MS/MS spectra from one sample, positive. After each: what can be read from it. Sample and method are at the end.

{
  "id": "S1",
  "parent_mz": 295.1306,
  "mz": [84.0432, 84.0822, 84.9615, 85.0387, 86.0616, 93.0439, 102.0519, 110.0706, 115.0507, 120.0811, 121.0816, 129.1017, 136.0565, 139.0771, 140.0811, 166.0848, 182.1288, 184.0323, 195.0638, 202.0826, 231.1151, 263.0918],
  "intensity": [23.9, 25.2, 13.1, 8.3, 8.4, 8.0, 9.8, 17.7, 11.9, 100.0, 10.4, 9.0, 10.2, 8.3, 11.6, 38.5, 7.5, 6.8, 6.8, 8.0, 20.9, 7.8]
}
[M+H]+ of C14H18N2O5; best candidate, uncertain: Glutamylphenylalanine, NC(CCC(=O)NC(Cc1ccccc1)C(=O)O)C(=O)O. tR 131 s.

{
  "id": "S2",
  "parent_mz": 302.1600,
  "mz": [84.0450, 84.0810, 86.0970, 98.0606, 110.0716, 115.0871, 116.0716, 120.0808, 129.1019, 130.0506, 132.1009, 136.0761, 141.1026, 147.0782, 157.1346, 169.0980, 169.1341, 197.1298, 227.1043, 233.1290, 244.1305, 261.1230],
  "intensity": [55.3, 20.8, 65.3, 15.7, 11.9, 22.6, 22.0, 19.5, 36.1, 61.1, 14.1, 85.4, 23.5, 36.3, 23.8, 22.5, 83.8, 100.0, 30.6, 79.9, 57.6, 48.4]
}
Small ions: 169.1341 C9H17N2O+, 141.1026 C7H13N2O+, 136.0761 C8H10NO+, 130.0506 C5H8NO3+, 120.0808 C8H10N+, 116.0716 C5H10NO2+, 115.0871 C5H11N2O+, 98.0606 C5H8NO+, 86.0970 C5H12N+, 84.0810 C5H10N+, 84.0450 C4H6NO+. tR 142 s.

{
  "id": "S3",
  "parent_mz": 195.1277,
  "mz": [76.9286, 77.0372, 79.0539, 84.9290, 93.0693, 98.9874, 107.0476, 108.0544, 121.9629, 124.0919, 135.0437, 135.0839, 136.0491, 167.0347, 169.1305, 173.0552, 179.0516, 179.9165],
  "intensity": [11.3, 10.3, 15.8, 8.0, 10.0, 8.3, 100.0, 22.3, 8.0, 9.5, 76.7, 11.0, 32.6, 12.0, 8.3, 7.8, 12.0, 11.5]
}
No confident match or formula. tR 314 s.

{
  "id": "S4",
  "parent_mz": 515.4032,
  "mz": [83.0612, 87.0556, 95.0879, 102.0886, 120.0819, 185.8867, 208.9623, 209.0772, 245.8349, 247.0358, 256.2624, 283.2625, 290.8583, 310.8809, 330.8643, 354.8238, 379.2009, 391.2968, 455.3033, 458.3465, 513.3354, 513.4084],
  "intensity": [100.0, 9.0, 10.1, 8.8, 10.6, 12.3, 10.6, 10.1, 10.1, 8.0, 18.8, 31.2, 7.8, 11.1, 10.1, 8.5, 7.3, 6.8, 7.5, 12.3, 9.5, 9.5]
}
Small ions: 87.0556 C3H7N2O+, 83.0612 C4H7N2+. tR 400 s.

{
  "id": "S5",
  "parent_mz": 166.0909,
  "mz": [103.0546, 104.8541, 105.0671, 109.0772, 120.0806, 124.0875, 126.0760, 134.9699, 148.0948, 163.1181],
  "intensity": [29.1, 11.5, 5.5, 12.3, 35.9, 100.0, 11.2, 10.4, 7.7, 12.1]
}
Not annotated. tR 405 s.

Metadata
Source: Parvimonas sp. oral taxon 110
Instrument: maXis
Preparation in this study: Cultures frozen, freeze-thawed, extracted with methanol, dried and resuspended in 50% methanol with sulfadimethoxine. Thermo UltiMate UPLC, Kinetex polar C18, Bruker maXis HD Q-ToF, positive ESI MS/MS.
Study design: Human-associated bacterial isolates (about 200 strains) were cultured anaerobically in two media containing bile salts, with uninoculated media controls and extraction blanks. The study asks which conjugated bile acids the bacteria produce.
Time: 72 h anaerobic incubation
Extract: methanol
Material: bacterial culture
Medium: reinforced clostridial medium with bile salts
Strain: Parvimonas sp. F0139
Method: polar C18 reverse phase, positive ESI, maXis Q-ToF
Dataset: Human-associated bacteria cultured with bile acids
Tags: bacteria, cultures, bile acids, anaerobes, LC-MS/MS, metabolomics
